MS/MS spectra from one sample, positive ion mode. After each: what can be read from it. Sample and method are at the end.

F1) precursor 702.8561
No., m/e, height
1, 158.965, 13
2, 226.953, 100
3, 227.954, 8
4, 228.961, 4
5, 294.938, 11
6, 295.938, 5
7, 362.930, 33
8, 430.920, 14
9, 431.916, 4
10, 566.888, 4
Reads as salt cluster ion (C7H14O21P2Na9+). This scan alone may not settle the call. Retention time: 12.0 min.

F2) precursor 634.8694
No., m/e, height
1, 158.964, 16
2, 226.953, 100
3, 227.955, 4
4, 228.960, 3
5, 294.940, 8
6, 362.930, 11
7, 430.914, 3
Likely inorganic or metal-containing ion. Retention time: 12.0 min.

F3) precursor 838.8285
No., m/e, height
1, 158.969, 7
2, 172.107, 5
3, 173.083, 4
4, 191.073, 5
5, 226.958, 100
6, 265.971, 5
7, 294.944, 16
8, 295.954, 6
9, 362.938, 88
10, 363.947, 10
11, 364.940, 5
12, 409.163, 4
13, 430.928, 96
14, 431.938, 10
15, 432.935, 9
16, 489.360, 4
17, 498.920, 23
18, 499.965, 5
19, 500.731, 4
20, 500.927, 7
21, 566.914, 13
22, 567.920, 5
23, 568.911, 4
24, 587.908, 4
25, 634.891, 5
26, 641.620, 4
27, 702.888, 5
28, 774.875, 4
Reads as salt cluster ion (C9H8O17F12P2Na7+). This scan alone may not settle the call. Retention time: 12.1 min.

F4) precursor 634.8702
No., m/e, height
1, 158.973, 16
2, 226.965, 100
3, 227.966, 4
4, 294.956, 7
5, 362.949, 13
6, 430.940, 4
Likely inorganic or metal-containing ion. Retention time: 12.4 min.

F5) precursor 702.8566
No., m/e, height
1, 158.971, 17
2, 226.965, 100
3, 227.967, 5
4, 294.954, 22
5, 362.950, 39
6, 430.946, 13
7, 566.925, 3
Reads as salt cluster ion (C7H14O21P2Na9+). This scan alone may not settle the call. Retention time: 12.4 min.

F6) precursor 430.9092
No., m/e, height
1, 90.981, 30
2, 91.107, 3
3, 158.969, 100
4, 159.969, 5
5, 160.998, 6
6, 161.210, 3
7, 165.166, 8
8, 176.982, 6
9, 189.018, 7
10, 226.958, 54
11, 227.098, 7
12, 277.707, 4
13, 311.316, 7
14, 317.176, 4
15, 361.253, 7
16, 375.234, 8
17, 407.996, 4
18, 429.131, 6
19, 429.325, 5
Likely inorganic or metal-containing ion. Retention time: 12.5 min.

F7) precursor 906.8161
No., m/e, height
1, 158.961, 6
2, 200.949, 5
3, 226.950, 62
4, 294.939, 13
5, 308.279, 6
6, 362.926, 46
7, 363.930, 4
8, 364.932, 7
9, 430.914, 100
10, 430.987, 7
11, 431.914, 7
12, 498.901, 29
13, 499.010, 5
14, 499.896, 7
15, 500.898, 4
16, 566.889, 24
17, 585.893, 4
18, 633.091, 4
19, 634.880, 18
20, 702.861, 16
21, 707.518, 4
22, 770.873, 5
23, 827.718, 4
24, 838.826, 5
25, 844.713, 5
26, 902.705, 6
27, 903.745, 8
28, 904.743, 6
Reads as salt cluster ion (C13H13O26Na14+). Retention time: 12.7 min.

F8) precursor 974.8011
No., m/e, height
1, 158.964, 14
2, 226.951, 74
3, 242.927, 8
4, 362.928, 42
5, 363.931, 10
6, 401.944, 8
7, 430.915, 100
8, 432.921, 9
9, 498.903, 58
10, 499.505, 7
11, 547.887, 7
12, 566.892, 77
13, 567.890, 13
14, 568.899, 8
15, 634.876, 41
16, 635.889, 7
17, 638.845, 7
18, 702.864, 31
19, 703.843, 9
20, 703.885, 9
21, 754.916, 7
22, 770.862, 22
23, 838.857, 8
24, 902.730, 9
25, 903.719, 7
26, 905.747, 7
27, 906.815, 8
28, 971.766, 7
Reads as salt cluster ion (C11H13N2O29Na13K+). Retention time: 12.7 min.

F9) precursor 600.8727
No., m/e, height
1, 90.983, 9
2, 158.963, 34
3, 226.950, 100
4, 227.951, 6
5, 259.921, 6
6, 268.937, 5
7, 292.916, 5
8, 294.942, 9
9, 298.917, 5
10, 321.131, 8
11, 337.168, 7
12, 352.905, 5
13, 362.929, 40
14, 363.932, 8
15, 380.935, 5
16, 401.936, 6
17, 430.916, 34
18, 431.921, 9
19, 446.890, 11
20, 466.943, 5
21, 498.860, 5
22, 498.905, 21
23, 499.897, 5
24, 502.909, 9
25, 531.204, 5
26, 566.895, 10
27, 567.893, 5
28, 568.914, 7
Likely inorganic or metal-containing ion. Retention time: 12.8 min.

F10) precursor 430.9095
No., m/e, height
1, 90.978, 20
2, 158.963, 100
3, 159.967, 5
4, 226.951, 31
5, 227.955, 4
Likely inorganic or metal-containing ion. Retention time: 13.0 min.

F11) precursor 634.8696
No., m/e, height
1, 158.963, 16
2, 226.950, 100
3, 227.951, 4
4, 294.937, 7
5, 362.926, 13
Likely inorganic or metal-containing ion. Retention time: 13.0 min.

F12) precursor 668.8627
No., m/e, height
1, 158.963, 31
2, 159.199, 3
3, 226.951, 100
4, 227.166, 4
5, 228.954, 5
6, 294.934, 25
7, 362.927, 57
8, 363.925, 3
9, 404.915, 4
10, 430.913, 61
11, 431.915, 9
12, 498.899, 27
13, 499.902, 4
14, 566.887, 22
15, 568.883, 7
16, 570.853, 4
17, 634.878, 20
Likely inorganic or metal-containing ion. Retention time: 13.1 min.

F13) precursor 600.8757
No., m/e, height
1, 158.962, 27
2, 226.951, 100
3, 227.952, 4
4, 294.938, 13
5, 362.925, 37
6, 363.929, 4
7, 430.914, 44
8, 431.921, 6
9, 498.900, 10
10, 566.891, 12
Likely inorganic or metal-containing ion. Retention time: 13.2 min.

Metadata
Organism listed for the study: Scleractinia
MS platform: maXis
Preparation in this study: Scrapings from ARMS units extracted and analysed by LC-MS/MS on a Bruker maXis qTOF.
Study design: Scrapings from autonomous reef monitoring structures (ARMS) deployed around Papua New Guinea along a known pH gradient were profiled by LC-MS. The study aims to relate the metabolomes of the reef communities to the pH gradient.
Setting: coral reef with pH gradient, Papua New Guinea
Method: maXis qTOF LC-MS
Material: ARMS unit scrapings
Project: Papua New Guinea pH gradient ARMS
Repository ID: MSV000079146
